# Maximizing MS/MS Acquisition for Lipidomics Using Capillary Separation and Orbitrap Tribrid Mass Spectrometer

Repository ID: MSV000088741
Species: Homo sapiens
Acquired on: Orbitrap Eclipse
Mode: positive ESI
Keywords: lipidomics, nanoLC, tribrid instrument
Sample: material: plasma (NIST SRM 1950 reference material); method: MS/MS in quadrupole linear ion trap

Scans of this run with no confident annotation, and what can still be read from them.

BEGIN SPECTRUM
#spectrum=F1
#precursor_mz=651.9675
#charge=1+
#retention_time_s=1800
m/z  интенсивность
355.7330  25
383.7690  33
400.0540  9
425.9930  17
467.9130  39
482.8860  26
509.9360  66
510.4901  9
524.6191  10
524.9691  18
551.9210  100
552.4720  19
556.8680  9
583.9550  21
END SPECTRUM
Reads as inorganic or metal-containing ion.

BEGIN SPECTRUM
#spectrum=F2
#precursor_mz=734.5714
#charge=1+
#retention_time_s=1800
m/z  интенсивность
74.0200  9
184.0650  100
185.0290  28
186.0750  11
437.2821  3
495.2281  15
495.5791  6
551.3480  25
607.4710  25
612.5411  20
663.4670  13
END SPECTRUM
Best ion formula, uncertain: C40H81NO8P+.

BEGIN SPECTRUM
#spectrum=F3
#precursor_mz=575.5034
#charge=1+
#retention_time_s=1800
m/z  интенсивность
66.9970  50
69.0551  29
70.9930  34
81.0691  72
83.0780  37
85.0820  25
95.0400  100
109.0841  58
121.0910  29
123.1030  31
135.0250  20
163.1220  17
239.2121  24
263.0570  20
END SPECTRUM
Best ion formula, uncertain: C37H67O4+.

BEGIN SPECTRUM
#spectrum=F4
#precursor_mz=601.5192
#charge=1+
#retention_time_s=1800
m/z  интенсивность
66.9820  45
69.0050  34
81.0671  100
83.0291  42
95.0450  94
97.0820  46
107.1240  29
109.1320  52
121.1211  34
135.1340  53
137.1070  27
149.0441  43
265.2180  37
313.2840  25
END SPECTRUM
Best ion formula, uncertain: C39H69O4+.

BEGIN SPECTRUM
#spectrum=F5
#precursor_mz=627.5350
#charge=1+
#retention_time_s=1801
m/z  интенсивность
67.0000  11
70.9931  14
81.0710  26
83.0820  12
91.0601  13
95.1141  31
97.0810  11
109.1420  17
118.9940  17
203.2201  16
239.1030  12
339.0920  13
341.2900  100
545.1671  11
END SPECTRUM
Best ion formula, uncertain: C41H71O4+.

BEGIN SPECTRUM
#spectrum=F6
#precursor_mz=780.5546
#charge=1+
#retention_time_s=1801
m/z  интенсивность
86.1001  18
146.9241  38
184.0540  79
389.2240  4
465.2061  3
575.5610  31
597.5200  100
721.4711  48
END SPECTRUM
Best ion formula, uncertain: C44H79NO8P+.

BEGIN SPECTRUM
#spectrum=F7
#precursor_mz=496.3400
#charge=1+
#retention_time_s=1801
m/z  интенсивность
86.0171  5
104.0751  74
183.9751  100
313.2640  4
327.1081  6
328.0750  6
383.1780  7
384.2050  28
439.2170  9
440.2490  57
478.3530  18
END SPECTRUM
Best ion formula, uncertain: C24H51NO7P+.

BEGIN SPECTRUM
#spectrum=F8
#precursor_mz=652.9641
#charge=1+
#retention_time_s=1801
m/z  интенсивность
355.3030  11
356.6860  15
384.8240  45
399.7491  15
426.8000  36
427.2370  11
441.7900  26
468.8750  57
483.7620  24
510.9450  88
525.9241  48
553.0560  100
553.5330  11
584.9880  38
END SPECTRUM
Reads as inorganic or metal-containing ion.

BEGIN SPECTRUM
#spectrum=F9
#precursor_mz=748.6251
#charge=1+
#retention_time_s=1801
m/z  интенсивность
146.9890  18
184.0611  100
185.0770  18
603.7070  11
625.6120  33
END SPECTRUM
Best ion formula, uncertain: C42H87NO7P+. This scan alone may not settle the call.

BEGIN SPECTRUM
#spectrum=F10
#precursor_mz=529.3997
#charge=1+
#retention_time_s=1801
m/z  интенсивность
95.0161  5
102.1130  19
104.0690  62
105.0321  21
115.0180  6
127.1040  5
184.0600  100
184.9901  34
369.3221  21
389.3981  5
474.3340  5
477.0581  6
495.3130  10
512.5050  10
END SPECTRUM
Best ion formula, uncertain: C32H53N2O4+.

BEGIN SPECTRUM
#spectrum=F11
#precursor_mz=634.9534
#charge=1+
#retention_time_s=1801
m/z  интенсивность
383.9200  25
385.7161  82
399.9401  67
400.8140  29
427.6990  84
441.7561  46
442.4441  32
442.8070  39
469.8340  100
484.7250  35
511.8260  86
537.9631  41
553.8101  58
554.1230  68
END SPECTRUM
Reads as inorganic or metal-containing ion.

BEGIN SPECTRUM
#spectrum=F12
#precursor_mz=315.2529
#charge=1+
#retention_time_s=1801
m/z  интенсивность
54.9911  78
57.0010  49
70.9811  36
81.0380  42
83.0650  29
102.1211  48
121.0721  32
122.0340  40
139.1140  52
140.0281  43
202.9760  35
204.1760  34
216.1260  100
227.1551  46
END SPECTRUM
Best ion formula, uncertain: C18H35O4+. Some main peaks are unassigned, so the spectrum may be mixed.

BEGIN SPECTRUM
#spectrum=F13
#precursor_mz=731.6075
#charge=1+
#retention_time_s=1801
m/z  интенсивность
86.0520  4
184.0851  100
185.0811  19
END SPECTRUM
Best ion formula, uncertain: C41H84N2O6P+.

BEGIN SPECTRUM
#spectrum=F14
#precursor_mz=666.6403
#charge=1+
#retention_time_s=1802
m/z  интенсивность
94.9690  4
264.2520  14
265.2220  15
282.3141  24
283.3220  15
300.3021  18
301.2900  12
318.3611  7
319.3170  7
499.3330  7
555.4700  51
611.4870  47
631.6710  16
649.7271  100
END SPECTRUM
Best ion formula, uncertain: C42H84NO4+. Some main peaks are unassigned, so the spectrum may be mixed.

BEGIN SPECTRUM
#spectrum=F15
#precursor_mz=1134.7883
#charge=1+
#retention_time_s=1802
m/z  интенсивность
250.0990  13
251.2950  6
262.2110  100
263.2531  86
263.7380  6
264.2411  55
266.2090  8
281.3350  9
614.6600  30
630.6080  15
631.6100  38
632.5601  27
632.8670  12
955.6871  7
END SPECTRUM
Composition C60H112NO18+; not identified further. This scan alone may not settle the call. Some main peaks are unassigned, so the spectrum may be mixed.

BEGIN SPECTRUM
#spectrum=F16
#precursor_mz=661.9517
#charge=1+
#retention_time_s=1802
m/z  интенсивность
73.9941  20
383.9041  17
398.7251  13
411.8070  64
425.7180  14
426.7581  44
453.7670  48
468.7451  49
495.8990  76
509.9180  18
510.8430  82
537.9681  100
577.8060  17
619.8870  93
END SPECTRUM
Reads as inorganic or metal-containing ion.

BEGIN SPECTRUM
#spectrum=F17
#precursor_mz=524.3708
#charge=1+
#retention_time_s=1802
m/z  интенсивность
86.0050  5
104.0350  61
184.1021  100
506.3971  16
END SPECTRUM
Composition C26H55NO7P+; not identified further. This scan alone may not settle the call.

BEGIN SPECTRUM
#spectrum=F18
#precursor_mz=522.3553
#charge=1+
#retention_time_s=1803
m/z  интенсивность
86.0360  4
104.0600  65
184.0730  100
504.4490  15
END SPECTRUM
Best ion formula, uncertain: C26H53NO7P+. Class: Glycerophospholipids.
Peak assignments: m/z 184.0730 C5H15NO4P+

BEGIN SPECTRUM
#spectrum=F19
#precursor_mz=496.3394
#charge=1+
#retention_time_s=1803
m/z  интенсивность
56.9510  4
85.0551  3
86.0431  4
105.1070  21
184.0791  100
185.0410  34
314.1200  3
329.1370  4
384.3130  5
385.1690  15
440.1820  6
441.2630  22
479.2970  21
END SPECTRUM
Best ion formula, uncertain: C24H51NO7P+. This scan alone may not settle the call. Some main peaks are unassigned, so the spectrum may be mixed.

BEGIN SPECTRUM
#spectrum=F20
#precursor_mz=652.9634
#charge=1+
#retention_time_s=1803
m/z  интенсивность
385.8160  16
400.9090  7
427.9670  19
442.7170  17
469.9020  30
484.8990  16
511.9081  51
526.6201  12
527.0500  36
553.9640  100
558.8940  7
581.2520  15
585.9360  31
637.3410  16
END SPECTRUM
Reads as inorganic or metal-containing ion.

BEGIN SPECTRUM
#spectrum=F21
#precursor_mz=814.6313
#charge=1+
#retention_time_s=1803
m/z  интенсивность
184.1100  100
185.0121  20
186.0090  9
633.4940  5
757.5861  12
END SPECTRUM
Best ion formula, uncertain: C46H89NO8P+.
Peak assignments: m/z 184.1100 C6H19NO3P+

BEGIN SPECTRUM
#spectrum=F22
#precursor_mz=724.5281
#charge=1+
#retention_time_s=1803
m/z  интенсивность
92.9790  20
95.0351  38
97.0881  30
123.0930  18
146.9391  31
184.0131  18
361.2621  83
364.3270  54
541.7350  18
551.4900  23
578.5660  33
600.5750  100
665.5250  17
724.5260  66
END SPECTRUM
Best ion formula, uncertain: C41H75NO7P+. This scan alone may not settle the call.

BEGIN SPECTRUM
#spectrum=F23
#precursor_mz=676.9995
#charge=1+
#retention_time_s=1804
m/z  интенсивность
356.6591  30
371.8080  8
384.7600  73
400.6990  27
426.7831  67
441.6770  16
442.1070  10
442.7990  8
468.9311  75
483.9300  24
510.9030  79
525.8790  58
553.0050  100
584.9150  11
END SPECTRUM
Reads as inorganic or metal-containing ion.

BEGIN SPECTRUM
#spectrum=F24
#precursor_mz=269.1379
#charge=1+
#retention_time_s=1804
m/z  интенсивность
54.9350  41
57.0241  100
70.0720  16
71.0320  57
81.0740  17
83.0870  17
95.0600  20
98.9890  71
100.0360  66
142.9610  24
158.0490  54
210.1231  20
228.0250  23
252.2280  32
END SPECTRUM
Formula: undetermined. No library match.

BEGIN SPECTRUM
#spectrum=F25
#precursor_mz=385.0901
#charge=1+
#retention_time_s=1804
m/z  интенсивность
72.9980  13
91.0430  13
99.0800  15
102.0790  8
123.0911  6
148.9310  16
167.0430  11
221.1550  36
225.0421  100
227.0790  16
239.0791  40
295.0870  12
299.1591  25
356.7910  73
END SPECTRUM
Formula: undetermined. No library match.

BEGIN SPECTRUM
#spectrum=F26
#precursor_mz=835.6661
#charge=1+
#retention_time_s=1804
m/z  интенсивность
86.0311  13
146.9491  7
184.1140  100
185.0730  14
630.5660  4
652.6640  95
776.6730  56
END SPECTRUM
Composition C47H93N2NaO6P+; not identified further. This scan alone may not settle the call.

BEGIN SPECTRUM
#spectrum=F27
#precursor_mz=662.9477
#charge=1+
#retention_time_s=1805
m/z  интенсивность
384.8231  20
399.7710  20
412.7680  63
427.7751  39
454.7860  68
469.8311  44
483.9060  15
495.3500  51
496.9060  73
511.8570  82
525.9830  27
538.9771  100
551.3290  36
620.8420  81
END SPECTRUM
Reads as inorganic or metal-containing ion.

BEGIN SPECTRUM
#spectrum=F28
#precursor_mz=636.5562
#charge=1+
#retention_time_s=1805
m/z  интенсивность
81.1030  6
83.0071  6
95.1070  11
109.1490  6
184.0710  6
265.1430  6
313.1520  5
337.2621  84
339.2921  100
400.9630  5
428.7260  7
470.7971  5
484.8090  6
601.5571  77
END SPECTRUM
Best ion formula, uncertain: C39H74NO5+.

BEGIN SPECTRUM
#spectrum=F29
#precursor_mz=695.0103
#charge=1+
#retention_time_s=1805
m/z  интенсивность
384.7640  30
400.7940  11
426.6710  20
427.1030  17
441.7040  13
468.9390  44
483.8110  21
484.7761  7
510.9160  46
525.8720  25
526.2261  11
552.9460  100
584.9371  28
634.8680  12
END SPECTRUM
Reads as inorganic or metal-containing ion.
